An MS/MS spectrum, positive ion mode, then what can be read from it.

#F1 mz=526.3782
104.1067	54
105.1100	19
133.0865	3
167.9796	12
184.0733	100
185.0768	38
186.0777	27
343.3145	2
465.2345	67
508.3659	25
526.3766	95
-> Ion formula probably C26H55NO7P+. The selected precursor is its M+2 isotope peak. RT 1431 s.

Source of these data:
Organism: Homo sapiens
MS platform: LTQ Orbitrap Velos
Preparation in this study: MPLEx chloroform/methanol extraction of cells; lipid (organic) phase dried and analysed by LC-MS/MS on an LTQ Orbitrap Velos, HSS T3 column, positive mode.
Run details: time: 12 h; method: lipidomics LC-MS/MS, positive mode, HSS T3, LTQ Orbitrap Velos; treatment: mock infection (no virus); material: primary lung fibroblasts
Project: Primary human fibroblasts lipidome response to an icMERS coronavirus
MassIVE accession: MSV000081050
